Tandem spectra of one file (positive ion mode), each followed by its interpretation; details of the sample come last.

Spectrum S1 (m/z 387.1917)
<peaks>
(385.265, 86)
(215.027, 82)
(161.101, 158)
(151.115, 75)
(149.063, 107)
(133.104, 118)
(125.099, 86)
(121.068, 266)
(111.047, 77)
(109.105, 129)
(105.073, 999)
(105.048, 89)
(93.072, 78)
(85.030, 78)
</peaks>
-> By mass alone: 93.072 C7H9+, 85.030 C4H5O2+. RT = 317 s

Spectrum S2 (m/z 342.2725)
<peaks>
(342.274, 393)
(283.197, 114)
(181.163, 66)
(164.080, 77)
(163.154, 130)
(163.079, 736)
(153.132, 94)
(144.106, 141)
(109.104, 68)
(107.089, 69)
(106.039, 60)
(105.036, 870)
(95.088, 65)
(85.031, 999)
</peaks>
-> Precursor loses C3H9N to 283.197. By mass alone: 95.088 C7H11+. RT = 322 s

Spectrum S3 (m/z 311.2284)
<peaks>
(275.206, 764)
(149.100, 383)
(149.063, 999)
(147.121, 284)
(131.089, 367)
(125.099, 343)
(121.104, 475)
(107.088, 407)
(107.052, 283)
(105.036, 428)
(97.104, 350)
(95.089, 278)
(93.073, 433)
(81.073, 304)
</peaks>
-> Precursor loses 2 H2O to 275.206. RT = 328 s

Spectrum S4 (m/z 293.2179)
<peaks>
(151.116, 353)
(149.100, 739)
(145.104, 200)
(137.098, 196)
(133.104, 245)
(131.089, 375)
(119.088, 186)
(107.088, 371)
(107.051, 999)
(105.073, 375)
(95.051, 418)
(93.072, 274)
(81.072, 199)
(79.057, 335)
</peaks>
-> By mass alone: 81.072 C6H9+. RT = 329 s

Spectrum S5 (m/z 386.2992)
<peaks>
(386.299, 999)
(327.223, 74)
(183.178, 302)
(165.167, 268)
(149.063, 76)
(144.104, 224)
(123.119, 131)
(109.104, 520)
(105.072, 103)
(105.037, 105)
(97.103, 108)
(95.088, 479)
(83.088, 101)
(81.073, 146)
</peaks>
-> By mass alone: 144.104 C7H14NO2+, 123.119 C9H15+, 97.103 C7H13+. RT = 329 s

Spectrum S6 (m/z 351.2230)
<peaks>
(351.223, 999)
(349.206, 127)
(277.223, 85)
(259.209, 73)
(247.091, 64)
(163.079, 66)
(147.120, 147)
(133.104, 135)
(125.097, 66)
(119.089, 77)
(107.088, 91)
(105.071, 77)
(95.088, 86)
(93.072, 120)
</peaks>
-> Ion formula probably C17H32N2NaO4+. Another ion of the same compound would help confirm this. RT = 331 s

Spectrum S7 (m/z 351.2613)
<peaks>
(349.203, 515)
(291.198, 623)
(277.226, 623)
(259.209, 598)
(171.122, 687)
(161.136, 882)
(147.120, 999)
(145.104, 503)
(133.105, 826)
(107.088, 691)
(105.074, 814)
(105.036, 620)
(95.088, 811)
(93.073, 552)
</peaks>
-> Not annotated. RT = 333 s

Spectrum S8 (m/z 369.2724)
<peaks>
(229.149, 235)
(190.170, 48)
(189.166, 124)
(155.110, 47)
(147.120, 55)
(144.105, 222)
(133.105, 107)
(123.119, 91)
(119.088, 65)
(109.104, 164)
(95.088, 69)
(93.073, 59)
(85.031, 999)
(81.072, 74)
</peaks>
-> By mass alone: 85.031 C4H5O2+, 81.072 C6H9+. RT = 340 s

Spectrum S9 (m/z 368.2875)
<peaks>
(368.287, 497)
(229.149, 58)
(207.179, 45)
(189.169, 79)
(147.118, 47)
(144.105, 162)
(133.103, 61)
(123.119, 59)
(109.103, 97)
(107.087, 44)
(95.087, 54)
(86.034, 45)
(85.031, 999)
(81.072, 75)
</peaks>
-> By mass alone: 109.103 C8H13+, 95.087 C7H11+, 85.031 C4H5O2+, 81.072 C6H9+. RT = 340 s

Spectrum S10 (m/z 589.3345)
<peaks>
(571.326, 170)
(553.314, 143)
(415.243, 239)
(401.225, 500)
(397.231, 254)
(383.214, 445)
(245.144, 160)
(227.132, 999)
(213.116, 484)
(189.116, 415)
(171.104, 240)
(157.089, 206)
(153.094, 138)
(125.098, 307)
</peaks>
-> Precursor loses H2O to 571.326, 2 H2O to 553.314. By mass alone: 125.098 C8H13O+. RT = 341 s

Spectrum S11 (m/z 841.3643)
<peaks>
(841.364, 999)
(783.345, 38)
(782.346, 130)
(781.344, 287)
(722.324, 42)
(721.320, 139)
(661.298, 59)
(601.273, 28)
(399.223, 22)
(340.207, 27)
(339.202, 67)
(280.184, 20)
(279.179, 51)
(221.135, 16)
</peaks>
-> Precursor loses C2H4O2 to 781.344, C6H12O6 to 661.298. RT = 344 s

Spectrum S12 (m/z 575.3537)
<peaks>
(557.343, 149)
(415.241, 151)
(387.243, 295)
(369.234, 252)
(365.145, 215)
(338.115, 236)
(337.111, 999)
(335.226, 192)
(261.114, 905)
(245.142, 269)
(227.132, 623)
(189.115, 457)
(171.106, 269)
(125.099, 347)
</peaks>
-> Ion formula probably C28H51N2O10+. The call may need more than this one scan. Estimated probability 0.58. RT = 347 s.
Peaks:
- 261.114 = C15H17O4+
- 335.226 = C20H31O4+
- 337.111 = C13H21O10+
- 365.145 = C15H25O10+
- 387.243 = C20H35O7+
- 557.343 = C28H49N2O9+

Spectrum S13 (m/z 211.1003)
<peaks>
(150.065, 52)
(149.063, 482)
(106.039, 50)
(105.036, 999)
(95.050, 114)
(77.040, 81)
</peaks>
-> Ranked ion formulas (unconfirmed): C8H19O4S+ (84% of fragment height). RT = 348 s

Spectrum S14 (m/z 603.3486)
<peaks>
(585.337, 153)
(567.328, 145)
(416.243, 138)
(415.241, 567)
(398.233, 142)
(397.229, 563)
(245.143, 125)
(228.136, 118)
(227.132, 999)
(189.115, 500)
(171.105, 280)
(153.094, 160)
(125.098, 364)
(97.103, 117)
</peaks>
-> Precursor loses H2O to 585.337, 2 H2O to 567.328. By mass alone: 125.098 C8H13O+, 97.103 C7H13+. RT = 352 s

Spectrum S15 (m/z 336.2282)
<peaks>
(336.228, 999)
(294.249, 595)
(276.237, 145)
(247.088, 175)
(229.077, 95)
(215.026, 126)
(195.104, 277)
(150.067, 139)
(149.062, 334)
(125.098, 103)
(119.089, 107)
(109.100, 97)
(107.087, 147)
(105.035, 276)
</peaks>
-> By mass alone: 107.087 C8H11+. RT = 353 s

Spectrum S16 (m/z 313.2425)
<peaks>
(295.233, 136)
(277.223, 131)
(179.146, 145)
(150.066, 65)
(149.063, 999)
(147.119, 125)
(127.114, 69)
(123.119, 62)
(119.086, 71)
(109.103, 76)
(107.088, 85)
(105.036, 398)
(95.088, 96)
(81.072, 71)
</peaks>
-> Precursor loses H2O to 295.233, 2 H2O to 277.223. By mass alone: 123.119 C9H15+, 109.103 C8H13+, 107.088 C8H11+, 95.088 C7H11+. RT = 355 s

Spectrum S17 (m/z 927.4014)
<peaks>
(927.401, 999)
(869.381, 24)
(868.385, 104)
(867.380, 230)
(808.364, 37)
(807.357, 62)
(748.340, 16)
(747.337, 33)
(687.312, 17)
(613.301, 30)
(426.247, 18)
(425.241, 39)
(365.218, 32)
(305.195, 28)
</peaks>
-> Precursor loses C2H4O2 to 867.380, C6H12O6 to 747.337. RT = 356 s

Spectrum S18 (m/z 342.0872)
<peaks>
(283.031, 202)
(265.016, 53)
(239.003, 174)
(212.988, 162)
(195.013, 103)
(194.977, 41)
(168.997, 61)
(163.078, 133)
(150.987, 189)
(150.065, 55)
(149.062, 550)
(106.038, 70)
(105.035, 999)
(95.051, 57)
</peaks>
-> Unknown. RT = 362 s

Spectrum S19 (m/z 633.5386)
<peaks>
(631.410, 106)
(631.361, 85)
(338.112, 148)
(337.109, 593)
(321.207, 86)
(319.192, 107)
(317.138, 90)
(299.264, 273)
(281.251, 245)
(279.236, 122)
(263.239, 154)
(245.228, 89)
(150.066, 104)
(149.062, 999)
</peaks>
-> Ion formula probably C36H73O8+. This scan alone may not settle the call. Estimated probability 0.68. RT = 369 s.
Peaks:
- 149.062 = C9H9O2+
- 245.228 = C18H29+
- 263.239 = C18H31O+
- 279.236 = C18H31O2+
- 281.251 = C18H33O2+
- 321.207 = C19H29O4+
Possible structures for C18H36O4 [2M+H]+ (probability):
- 9,10-Dihydroxystearic acid, CCCCCCCCC(O)C(O)CCCCCCCC(=O)O (30%)
- 1-[(2S,5R)-5-ethyloxolan-2-yl]dodecane-1,4,5-triol, CCCCCCCC(O)C(O)CCC(O)C1CCC(CC)O1 (4%)
- other (66%)

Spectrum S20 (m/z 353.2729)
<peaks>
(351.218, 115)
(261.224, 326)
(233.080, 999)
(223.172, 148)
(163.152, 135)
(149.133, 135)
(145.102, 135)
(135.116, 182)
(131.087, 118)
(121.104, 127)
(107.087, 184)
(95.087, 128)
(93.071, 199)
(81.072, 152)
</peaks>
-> C21H37O4+; most likely C21H36O4 as [M+H]+. No structure assigned. Estimated probability 0.96. RT = 372 s.
Peaks:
- 81.072 = C6H9+
- 93.071 = C7H9+
- 95.087 = C7H11+
- 107.087 = C8H11+
- 131.087 = C10H11+
- 135.116 = C10H15+
- 145.102 = C11H13+
- 149.133 = C11H17+
- 223.172 = C14H23O2+
- 261.224 = C18H29O+

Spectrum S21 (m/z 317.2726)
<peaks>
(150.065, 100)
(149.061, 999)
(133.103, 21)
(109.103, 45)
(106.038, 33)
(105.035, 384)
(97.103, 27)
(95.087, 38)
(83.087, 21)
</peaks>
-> The ion is C18H37O4+. This scan alone may not settle the call. Much of the strong signal is not assigned to this ion. RT = 375 s

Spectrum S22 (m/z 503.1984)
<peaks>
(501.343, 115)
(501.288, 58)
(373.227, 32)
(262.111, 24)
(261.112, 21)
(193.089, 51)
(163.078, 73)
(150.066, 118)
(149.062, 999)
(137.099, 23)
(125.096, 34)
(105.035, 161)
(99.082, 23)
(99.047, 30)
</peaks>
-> C26H31O10+; most likely C26H30O10 as [M+H]+. No structure assigned. Estimated probability 0.77. RT = 375 s.
Peaks:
- 105.035 = C7H5O+
- 149.062 = C9H9O2+
- 193.089 = C11H13O3+
Possible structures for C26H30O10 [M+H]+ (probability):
- O=C(CCC(=O)OCCOCCOC(=O)c1ccccc1)OCCOCCOC(=O)c1ccccc1 (in silico) (15%)
- other (85%)

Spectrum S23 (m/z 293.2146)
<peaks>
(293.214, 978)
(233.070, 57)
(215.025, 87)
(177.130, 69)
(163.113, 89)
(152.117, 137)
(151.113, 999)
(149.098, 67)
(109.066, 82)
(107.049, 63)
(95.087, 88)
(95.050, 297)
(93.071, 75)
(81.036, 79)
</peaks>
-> The ion is C18H29O3+. This scan alone may not settle the call. Estimated probability 0.95. RT = 378 s.
Peaks:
- 93.071 = C7H9+
- 95.050 = C6H7O+
- 95.087 = C7H11+
- 107.049 = C7H7O+
- 109.066 = C7H9O+
- 149.098 = C10H13O+
- 151.113 = C10H15O+
- 163.113 = C11H15O+
- 177.130 = C12H17O+
- 293.214 = C18H29O3+ precursor
Possible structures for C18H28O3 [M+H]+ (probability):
- FA 18:4+1O, CCC=CCC1C(=O)C=CC1CCCCCCCC(=O)O (10%)
- other (90%)

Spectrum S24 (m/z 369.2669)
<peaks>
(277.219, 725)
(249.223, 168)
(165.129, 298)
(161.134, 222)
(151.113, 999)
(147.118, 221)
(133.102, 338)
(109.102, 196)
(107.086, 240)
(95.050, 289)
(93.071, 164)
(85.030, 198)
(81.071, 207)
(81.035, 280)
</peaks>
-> Likely the lipid MG 18:3;O (C21H36O5, [M+H]+). Estimated probability 0.73. RT = 386 s.
Peaks:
- 81.035 = C5H5O+
- 81.071 = C6H9+
- 85.030 = C4H5O2+
- 93.071 = C7H9+
- 95.050 = C6H7O+
- 107.086 = C8H11+
- 109.102 = C8H13+
- 133.102 = C10H13+
- 147.118 = C11H15+
- 151.113 = C10H15O+
- 161.134 = C12H17+
- 165.129 = C11H17O+
- 249.223 = C17H29O+
- 277.219 = C18H29O2+

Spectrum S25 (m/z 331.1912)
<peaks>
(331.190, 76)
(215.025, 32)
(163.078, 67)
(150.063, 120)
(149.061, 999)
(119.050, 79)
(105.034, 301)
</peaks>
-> [M+Na]+ of C18H28O4; best candidate, uncertain: 2-(2-heptoxyethoxy)ethyl benzoate, CCCCCCCOCCOCCOC(=O)c1ccccc1. Estimated probability 0.58. RT = 387 s.
Peaks:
- 105.034 = C7H5O+
- 119.050 = C8H7O+
- 149.061 = C9H9O2+
- 163.078 = C10H11O2+
- 331.190 = C18H28NaO4+ precursor
Possible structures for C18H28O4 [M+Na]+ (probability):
- 2-(2-heptoxyethoxy)ethyl benzoate, CCCCCCCOCCOCCOC(=O)c1ccccc1 (58%)
- other (42%)

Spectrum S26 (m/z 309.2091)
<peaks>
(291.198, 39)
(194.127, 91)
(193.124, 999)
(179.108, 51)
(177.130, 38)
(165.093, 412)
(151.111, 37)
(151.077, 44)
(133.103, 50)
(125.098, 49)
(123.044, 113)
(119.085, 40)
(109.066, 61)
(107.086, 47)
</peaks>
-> C18H29O4+; most likely C18H28O4 as [M+H]+. No structure assigned. This scan alone may not settle the call. Estimated probability 0.72. RT = 387 s.
Peaks:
- 107.086 = C8H11+
- 109.066 = C7H9O+
- 119.085 = C9H11+
- 123.044 = C7H7O2+
- 125.098 = C8H13O+
- 133.103 = C10H13+
- 151.077 = C9H11O2+
- 165.093 = C10H13O2+
- 179.108 = C11H15O2+
- 193.124 = C12H17O2+

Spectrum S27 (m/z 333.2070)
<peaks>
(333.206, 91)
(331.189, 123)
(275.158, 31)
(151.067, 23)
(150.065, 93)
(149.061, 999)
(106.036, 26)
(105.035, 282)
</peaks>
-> Ion formula probably C18H30NaO4+. Another ion of the same compound would help confirm this. Estimated probability 0.68. RT = 388 s.
Peaks:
- 105.035 = C7H5O+
- 149.061 = C9H9O2+
- 333.206 = C18H30NaO4+ precursor

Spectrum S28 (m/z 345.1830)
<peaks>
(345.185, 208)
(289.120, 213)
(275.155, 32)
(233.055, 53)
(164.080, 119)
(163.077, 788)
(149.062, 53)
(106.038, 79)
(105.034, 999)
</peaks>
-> C15H31NaO5P+; most likely C15H31O5P as [M+Na]+. No structure assigned. Class: Organic phosphonic acids and derivatives. This scan alone may not settle the call. Estimated probability 0.72. RT = 390 s.
Peaks:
- 105.034 = C7H5O+
- 149.062 = C9H9O2+
- 163.077 = C10H11O2+
- 233.055 = C7H15NaO5P+
- 289.120 = C11H23NaO5P+
- 345.185 = C15H31NaO5P+ precursor
Possible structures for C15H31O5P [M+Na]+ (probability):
- butyl 3-dibutoxyphosphorylpropanoate, CCCCOC(=O)CCP(=O)(OCCCC)OCCCC (33%)
- butyl 2-dibutoxyphosphorylpropanoate, CCCCOC(=O)C(C)P(=O)(OCCCC)OCCCC (5%)
- other (62%)

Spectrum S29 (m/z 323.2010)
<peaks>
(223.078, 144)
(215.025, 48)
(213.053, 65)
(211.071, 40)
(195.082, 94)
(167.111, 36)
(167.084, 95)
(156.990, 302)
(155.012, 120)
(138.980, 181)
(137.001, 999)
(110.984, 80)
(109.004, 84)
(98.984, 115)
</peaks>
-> C15H32O5P+; most likely C15H31O5P as [M+H]+. No structure assigned. Estimated probability 0.70. RT = 391 s.
Peaks:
- 98.984 = H4O4P+
- 109.004 = C2H6O3P+
- 110.984 = CH4O4P+
- 137.001 = C3H6O4P+
- 138.980 = C2H4O5P+
- 167.084 = C6H16O3P+
Possible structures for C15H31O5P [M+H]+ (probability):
- butyl 3-dibutoxyphosphorylpropanoate, CCCCOC(=O)CCP(=O)(OCCCC)OCCCC (35%)
- butyl 2-dibutoxyphosphorylpropanoate, CCCCOC(=O)C(C)P(=O)(OCCCC)OCCCC (7%)
- other (58%)

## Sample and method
Organism or sample type: Homo sapiens
MS platform: maXis
Study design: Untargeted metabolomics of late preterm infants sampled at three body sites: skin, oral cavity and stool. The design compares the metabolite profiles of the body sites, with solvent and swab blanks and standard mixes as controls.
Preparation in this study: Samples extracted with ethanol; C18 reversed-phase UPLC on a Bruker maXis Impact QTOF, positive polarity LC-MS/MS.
Material: feces
Method: C18 RP-UPLC maXis Impact positive mode
Clinical group: healthy late preterm infant
Accession: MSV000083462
